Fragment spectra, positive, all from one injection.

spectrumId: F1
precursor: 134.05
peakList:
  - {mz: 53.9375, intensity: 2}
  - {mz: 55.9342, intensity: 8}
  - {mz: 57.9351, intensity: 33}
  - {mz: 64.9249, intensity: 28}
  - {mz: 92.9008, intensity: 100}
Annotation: Likely inorganic or metal-containing ion. Observed at 659 s.

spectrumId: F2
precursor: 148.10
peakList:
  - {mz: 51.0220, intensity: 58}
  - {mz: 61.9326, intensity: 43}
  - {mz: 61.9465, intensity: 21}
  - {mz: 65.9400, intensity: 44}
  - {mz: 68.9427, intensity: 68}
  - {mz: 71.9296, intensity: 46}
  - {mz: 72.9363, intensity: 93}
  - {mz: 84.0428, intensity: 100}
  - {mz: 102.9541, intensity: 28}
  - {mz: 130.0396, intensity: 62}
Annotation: Likely inorganic or metal-containing ion. A better scan would help confirm this. Observed at 659 s.

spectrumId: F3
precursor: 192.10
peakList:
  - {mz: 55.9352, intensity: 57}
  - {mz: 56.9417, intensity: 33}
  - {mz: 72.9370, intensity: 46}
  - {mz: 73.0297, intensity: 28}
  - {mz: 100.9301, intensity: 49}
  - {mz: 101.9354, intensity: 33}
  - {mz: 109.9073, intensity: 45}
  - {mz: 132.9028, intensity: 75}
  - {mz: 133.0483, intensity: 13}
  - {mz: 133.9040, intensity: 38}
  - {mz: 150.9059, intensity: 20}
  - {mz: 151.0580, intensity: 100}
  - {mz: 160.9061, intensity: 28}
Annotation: Likely inorganic or metal-containing ion. A better scan would help confirm this. Observed at 659 s.

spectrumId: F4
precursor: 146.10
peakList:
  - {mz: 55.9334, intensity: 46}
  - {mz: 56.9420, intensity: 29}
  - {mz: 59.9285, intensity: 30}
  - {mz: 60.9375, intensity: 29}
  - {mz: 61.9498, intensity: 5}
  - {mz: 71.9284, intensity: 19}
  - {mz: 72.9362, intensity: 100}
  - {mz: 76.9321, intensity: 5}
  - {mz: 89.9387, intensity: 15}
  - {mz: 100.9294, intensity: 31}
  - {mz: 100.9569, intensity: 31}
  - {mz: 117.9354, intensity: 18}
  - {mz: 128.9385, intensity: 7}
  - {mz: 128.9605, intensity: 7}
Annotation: Likely inorganic or metal-containing ion. Observed at 659 s.

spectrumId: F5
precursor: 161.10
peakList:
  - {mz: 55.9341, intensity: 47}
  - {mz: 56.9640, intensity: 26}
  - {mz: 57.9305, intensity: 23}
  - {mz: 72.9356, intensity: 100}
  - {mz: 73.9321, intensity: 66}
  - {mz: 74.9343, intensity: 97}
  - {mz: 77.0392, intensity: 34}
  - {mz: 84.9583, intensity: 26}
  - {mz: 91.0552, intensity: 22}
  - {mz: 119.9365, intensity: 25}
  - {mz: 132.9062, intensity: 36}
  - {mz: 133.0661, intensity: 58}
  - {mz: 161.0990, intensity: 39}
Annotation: Likely inorganic or metal-containing ion. A better scan would help confirm this. Observed at 659 s.

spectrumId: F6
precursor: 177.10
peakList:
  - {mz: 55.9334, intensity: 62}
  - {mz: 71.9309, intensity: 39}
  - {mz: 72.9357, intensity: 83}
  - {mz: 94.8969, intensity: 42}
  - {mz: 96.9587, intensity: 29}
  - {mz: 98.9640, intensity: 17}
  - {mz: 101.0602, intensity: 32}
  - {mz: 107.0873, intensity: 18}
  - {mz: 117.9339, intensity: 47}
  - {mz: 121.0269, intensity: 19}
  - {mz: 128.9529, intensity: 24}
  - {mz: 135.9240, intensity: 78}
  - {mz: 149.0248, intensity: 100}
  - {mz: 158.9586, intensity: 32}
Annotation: Likely inorganic or metal-containing ion. A better scan would help confirm this. Observed at 660 s.

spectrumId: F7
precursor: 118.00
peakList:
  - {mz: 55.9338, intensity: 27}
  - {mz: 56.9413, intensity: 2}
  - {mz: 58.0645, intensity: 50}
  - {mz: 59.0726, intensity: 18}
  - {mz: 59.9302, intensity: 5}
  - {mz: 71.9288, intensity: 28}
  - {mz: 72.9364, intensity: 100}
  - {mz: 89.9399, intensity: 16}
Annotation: Likely inorganic or metal-containing ion. Observed at 660 s.

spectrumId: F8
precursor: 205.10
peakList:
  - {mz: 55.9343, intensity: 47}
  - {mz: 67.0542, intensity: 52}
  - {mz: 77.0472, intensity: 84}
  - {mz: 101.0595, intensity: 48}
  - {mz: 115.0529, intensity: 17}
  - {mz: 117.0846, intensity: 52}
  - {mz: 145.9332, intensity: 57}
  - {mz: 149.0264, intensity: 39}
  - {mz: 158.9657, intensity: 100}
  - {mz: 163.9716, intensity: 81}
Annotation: Likely inorganic or metal-containing ion. A better scan would help confirm this. Observed at 660 s.

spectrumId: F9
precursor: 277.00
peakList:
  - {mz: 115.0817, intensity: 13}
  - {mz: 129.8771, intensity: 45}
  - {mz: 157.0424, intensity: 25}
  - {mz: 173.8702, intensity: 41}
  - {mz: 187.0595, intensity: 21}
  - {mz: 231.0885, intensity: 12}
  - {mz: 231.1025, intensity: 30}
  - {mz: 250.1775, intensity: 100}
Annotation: Likely inorganic or metal-containing ion. A better scan would help confirm this. Observed at 660 s.

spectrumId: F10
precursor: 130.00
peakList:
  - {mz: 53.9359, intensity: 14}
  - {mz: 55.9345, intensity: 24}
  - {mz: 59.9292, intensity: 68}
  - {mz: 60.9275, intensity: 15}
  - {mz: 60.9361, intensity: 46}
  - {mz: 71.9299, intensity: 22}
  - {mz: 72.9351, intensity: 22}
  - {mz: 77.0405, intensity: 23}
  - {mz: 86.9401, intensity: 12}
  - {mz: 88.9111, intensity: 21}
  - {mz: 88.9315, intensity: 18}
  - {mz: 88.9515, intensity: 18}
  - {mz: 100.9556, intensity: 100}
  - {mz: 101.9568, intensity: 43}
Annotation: Likely inorganic or metal-containing ion. Observed at 660 s.

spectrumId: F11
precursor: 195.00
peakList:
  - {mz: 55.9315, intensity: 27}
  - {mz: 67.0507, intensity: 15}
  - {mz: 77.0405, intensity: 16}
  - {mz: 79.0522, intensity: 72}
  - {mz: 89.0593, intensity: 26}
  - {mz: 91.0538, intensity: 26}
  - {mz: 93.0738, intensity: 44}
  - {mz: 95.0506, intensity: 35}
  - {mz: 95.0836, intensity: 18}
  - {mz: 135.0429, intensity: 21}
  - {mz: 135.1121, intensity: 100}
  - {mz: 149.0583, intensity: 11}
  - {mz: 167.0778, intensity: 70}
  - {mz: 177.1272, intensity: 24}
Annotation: Formula: undetermined. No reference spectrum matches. Observed at 660 s.

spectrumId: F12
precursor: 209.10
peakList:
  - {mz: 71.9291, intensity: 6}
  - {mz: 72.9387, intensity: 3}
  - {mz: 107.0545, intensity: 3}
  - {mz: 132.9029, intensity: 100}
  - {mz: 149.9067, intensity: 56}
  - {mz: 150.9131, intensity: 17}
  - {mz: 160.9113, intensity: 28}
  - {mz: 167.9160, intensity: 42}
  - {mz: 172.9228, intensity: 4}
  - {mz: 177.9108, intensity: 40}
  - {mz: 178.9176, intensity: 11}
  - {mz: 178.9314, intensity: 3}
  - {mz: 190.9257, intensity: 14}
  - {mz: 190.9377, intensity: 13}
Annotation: Likely inorganic or metal-containing ion. Observed at 660 s.

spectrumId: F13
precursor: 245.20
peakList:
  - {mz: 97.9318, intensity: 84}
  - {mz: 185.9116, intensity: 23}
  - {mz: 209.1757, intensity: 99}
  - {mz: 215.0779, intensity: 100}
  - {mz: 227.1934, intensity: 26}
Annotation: Likely inorganic or metal-containing ion. A better scan would help confirm this. Observed at 660 s.

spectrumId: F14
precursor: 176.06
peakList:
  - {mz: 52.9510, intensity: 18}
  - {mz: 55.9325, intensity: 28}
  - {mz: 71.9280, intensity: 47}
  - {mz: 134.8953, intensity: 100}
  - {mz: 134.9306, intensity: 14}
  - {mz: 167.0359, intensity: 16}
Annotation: Likely inorganic or metal-containing ion. A better scan would help confirm this. Observed at 661 s.

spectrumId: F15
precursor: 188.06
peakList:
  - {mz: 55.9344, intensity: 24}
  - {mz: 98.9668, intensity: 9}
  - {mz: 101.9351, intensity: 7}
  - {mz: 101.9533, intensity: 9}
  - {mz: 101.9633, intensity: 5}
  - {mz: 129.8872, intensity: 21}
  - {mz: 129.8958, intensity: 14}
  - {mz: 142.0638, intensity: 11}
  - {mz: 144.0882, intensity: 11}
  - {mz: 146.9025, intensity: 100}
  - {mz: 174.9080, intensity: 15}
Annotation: Likely inorganic or metal-containing ion. A better scan would help confirm this. Observed at 661 s.

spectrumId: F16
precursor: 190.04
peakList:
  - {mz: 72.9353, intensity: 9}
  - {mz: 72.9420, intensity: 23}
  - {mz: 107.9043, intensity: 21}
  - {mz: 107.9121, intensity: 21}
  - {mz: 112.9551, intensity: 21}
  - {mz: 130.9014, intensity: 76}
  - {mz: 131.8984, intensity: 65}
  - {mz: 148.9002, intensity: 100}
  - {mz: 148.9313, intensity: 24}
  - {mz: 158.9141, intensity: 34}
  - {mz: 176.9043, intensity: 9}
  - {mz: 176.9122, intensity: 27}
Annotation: Likely inorganic or metal-containing ion. Observed at 661 s.

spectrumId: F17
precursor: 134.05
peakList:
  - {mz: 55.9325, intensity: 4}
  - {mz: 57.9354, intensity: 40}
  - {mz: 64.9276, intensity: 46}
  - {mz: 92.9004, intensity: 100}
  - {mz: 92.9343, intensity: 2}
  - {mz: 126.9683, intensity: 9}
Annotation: Likely inorganic or metal-containing ion. Observed at 661 s.

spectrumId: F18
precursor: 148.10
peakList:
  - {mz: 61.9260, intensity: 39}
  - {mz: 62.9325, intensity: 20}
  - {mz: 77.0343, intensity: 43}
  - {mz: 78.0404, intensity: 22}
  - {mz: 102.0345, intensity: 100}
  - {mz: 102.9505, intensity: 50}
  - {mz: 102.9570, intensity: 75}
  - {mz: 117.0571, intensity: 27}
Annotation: Likely inorganic or metal-containing ion. A better scan would help confirm this. Observed at 661 s.

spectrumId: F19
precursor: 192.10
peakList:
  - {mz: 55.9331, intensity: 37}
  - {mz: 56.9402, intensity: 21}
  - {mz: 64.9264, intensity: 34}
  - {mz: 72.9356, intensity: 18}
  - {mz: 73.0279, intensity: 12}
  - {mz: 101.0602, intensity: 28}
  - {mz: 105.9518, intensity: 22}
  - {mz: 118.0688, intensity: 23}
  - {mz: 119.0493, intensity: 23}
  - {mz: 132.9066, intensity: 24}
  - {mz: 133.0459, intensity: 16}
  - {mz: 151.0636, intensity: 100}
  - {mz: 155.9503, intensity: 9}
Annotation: Likely inorganic or metal-containing ion. A better scan would help confirm this. Observed at 661 s.

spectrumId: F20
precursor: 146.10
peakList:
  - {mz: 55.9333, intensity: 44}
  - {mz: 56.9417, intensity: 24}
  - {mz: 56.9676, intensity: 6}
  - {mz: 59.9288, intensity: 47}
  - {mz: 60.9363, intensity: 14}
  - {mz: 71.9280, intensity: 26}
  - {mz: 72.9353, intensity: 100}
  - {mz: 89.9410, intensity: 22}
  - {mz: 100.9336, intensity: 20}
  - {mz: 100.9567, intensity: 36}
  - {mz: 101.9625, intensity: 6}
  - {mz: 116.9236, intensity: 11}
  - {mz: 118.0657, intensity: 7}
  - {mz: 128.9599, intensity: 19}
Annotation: Likely inorganic or metal-containing ion. Observed at 662 s.

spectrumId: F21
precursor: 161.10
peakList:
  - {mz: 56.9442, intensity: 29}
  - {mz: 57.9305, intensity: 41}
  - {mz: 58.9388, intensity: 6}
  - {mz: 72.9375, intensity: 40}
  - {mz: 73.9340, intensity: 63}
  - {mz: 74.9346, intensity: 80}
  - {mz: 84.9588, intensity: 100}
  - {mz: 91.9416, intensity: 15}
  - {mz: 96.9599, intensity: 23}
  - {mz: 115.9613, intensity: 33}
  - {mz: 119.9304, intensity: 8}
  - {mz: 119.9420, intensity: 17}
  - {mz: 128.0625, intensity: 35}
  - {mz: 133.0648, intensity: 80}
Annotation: Likely inorganic or metal-containing ion. A better scan would help confirm this. Observed at 662 s.

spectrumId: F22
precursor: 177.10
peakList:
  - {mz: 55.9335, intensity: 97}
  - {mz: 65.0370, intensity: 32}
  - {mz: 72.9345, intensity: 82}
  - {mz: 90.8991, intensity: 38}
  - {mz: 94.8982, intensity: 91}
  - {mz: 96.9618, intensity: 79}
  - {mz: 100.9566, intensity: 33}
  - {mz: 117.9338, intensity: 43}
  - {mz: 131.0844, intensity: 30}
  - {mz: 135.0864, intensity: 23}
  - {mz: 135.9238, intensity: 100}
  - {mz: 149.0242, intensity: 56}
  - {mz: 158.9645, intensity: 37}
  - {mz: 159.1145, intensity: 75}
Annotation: Likely inorganic or metal-containing ion. A better scan would help confirm this. Observed at 662 s.

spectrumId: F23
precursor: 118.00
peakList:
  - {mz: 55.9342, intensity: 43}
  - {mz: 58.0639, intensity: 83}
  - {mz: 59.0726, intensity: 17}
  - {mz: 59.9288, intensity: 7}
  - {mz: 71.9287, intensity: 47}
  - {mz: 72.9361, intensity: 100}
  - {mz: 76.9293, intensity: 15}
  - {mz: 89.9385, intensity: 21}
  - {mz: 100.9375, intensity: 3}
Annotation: Likely inorganic or metal-containing ion. Observed at 662 s.

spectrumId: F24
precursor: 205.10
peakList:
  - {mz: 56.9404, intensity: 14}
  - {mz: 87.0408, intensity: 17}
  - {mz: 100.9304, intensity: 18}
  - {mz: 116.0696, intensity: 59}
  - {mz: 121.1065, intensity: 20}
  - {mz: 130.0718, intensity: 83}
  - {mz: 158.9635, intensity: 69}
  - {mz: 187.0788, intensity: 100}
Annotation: Likely inorganic or metal-containing ion. A better scan would help confirm this. Observed at 662 s.

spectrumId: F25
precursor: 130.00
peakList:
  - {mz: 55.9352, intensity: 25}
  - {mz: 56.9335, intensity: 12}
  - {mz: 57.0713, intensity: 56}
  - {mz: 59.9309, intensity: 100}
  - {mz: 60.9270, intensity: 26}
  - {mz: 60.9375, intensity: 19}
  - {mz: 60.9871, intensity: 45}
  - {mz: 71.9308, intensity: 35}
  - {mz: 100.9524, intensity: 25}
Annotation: Likely inorganic or metal-containing ion. Observed at 662 s.

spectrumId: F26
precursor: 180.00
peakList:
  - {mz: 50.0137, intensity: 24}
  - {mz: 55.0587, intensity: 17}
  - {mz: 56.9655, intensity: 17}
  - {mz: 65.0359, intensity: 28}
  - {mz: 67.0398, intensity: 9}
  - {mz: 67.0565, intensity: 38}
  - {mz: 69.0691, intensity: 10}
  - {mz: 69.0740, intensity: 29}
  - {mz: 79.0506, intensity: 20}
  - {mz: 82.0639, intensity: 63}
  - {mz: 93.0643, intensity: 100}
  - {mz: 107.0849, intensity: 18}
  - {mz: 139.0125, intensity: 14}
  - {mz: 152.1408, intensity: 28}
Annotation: Likely inorganic or metal-containing ion. A better scan would help confirm this. Observed at 662 s.

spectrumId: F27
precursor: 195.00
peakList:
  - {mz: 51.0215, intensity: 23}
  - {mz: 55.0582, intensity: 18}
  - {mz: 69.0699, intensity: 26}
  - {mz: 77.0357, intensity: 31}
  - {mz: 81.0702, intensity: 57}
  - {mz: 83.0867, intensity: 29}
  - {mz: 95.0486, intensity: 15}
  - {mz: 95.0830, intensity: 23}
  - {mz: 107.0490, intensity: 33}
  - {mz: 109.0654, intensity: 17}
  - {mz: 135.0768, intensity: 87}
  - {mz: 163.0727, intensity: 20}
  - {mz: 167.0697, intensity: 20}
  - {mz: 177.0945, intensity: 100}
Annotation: Formula: undetermined. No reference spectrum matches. Observed at 663 s.

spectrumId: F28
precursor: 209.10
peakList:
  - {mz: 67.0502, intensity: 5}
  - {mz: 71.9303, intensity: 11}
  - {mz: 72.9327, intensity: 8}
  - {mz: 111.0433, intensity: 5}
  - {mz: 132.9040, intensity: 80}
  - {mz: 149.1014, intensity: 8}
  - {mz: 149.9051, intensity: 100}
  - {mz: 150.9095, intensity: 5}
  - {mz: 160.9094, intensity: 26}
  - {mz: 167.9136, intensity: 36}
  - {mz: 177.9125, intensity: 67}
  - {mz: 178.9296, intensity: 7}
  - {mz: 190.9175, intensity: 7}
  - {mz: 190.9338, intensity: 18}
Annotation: Likely inorganic or metal-containing ion. Observed at 663 s.

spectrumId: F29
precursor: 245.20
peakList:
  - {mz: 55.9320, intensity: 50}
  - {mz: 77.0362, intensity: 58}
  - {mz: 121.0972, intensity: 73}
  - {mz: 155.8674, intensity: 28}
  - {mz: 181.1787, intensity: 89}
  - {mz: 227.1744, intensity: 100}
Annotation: Likely inorganic or metal-containing ion. A better scan would help confirm this. Observed at 663 s.

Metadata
Species: Mus musculus
Instrument: ABI Sciex 5600 TripleTOF
Treatment: PCB126
Genotype: wild type
Material: serum
Sample: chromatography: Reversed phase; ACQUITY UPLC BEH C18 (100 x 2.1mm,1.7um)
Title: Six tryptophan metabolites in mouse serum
